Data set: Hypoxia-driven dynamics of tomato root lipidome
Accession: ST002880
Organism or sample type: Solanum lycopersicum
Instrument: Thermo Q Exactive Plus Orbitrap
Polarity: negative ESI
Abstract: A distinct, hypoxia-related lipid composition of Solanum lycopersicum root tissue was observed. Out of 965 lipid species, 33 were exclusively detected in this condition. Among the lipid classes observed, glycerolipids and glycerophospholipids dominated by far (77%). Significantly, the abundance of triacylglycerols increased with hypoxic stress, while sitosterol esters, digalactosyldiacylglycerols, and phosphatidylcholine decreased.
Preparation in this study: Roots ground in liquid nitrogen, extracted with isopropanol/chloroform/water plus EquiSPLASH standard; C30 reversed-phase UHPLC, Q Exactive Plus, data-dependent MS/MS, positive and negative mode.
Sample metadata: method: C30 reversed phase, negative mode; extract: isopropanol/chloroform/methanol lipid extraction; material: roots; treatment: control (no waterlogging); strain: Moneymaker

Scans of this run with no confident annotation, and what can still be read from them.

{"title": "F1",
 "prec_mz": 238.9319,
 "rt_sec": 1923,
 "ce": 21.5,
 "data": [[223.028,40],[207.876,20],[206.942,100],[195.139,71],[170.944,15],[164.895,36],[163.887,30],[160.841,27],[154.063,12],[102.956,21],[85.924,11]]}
Likely inorganic or metal-containing ion. Estimated probability 0.80.

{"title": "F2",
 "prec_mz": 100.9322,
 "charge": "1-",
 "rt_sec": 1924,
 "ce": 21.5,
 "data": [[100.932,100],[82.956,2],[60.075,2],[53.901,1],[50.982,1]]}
Likely inorganic or metal-containing ion. Estimated probability 0.65.

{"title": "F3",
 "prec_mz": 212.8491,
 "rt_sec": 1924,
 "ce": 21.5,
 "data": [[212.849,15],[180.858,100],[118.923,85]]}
Likely inorganic or metal-containing ion. Estimated probability 0.80. The spectrum may be mixed.

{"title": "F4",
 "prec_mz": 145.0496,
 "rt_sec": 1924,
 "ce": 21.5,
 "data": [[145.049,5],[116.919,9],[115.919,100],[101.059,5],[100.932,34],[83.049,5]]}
Likely inorganic or metal-containing ion. Estimated probability 0.80. The spectrum may be mixed.

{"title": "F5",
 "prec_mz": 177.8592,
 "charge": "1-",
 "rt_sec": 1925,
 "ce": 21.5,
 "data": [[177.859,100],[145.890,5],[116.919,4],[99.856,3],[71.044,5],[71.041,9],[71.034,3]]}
Likely inorganic or metal-containing ion. A better scan would help confirm this. Estimated probability 0.78.

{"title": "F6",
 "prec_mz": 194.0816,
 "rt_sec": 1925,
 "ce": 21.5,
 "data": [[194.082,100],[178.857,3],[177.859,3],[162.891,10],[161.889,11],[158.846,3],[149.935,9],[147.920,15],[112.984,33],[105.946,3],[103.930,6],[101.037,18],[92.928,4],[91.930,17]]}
Likely inorganic or metal-containing ion. A better scan would help confirm this. Estimated probability 0.78. The spectrum may be mixed.

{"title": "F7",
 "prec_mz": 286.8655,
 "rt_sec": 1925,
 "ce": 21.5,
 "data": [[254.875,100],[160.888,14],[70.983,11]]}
Likely inorganic or metal-containing ion. A better scan would help confirm this. Estimated probability 0.78.

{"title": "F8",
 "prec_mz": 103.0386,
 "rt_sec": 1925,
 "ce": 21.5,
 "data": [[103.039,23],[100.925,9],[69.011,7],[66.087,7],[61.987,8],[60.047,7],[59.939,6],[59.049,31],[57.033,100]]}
Precursor loses CO2 to 59.049, CH2O2 to 57.033. No formula scored well. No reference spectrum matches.

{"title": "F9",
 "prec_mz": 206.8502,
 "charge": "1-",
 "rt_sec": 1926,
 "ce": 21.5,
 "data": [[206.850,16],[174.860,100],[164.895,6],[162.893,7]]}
Likely inorganic or metal-containing ion. Estimated probability 0.80.

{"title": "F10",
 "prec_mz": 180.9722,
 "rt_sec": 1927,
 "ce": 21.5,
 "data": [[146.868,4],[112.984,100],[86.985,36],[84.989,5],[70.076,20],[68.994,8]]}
Likely inorganic or metal-containing ion. Estimated probability 0.80.

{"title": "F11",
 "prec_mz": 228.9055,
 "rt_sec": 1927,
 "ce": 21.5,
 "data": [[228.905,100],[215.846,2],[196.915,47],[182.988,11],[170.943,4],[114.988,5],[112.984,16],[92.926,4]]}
Likely inorganic or metal-containing ion. Estimated probability 0.80.

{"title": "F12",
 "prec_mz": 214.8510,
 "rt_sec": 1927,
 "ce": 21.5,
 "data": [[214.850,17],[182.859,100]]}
Likely inorganic or metal-containing ion. A better scan would help confirm this. Estimated probability 0.78. The spectrum may be mixed.

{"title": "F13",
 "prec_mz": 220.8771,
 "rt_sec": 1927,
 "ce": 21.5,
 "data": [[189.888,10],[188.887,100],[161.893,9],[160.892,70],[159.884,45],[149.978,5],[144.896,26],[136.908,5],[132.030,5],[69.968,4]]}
Likely inorganic or metal-containing ion. Estimated probability 0.80.

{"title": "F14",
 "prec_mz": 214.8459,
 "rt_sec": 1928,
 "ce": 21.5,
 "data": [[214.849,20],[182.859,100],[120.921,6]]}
Likely inorganic or metal-containing ion. A better scan would help confirm this. Estimated probability 0.78. The spectrum may be mixed.

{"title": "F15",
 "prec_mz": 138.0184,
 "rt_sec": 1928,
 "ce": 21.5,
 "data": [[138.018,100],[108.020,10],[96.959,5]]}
Likely inorganic or metal-containing ion. A better scan would help confirm this. Estimated probability 0.78.
